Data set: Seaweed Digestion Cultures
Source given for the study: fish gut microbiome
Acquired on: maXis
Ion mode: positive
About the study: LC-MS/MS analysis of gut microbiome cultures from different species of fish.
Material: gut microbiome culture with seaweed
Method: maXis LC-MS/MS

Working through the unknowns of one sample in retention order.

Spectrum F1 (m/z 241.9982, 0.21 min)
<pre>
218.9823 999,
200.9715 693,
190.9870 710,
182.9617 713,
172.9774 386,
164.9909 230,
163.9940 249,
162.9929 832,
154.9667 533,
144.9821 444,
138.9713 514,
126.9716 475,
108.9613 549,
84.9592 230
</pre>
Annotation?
Likely inorganic or metal-containing ion.

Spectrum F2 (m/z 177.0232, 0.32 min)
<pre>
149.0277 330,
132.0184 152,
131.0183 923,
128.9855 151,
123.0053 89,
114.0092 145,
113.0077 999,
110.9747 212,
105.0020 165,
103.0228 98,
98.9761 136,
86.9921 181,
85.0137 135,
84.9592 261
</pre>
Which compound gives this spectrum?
Neutral losses: CO to 149.0277, C6H6 to 98.9761.

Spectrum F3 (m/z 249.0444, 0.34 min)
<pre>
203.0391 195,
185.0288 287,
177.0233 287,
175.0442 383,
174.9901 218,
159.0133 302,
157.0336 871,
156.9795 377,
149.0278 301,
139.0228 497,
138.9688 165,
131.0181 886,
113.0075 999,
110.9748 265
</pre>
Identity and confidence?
Neutral losses: CH2O2 to 203.0391, C2H2O3 to 175.0442.

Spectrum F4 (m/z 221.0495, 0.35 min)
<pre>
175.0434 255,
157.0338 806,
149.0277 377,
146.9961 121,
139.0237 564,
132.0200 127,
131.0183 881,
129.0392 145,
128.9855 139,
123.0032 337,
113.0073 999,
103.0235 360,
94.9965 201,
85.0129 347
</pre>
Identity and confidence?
Neutral losses: CH2O2 to 175.0434, CH2O2 + H2O to 157.0338.

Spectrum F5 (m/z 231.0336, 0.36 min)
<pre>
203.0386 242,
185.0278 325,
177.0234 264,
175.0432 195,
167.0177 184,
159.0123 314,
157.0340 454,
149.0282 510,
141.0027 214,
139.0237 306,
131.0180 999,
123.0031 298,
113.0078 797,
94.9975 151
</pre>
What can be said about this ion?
Neutral losses: CO to 203.0386, CH2O2 to 185.0278, CH2O2 + H2O to 167.0177.

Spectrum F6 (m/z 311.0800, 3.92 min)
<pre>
311.0794 130 = C12H15N4O4S+ (precursor),
245.1020 105 = C12H13N4O2+,
230.0783 42,
218.0220 92 = C6H8N3O4S+,
173.0572 82,
157.0785 66,
156.0757 999 = C6H10N3O2+,
156.0104 334 = C6H6NO2S+,
155.0675 57,
154.0600 106 = C6H8N3O2+,
108.0437 402 = C6H6NO+,
92.0491 249 = C6H6N+
</pre>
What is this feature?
Likely Sulfadimethoxine, COc1cc(NS(=O)(=O)c2ccc(N)cc2)nc(OC)n1 (C12H14N4O4S, [M+H]+). Likely class: Benzene and substituted derivatives.
Candidates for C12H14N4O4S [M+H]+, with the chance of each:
Sulfadimethoxine, COc1cc(NS(=O)(=O)c2ccc(N)cc2)nc(OC)n1 0.79
sulphamoprine, COc1cc(OC)nc(NS(=O)(=O)c2ccc(N)cc2)n1 0.09
Sulfadoxine, COc1ncnc(NS(=O)(=O)c2ccc(N)cc2)c1OC 0.05
something else 0.07

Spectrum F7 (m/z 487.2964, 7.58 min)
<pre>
376.1777 250,
375.1716 999 = C21H28O4P+,
320.1095 144,
319.1080 620 = C17H20O4P+,
281.1357 62,
263.0456 315,
254.8233 109,
209.0772 90,
198.8619 83,
196.8635 84,
140.9023 117,
138.9058 186,
82.9470 66,
80.9475 77
</pre>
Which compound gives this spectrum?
[M+H]+ of C29H43O4P; best candidate, uncertain: CC(C)(C)c1cc2c(c(C(C)(C)C)c1)OP(=O)(O)Oc1c(cc(C(C)(C)C)cc1C(C)(C)C)C2. This scan alone may not settle the call.
Candidates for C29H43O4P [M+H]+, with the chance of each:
CC(C)(C)c1cc2c(c(C(C)(C)C)c1)OP(=O)(O)Oc1c(cc(C(C)(C)C)cc1C(C)(C)C)C2 0.53
something else 0.47

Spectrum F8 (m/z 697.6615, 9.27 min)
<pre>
695.4036 62,
361.3282 257,
360.3221 999,
254.8221 97,
251.1233 87,
221.1125 81,
216.9197 66,
209.0736 85,
195.0973 65,
193.0823 74,
181.0783 74,
177.0888 62,
137.0551 73 = C6H10NaO2+,
123.0424 150
</pre>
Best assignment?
Ion formula probably C44H86N2NaO2+. This ion alone may not settle the call.

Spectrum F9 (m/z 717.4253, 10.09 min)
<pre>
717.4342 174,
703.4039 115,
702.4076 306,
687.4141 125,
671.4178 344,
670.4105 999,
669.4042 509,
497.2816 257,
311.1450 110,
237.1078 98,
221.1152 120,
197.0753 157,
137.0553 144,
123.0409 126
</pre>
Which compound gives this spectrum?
Neutral losses: CH2O to 687.4141, CH2O2 to 671.4178.

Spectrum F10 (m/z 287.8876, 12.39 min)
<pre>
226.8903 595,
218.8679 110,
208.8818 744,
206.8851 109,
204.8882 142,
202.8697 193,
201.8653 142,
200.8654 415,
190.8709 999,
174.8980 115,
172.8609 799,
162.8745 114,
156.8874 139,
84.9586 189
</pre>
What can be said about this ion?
Likely inorganic or metal-containing ion.
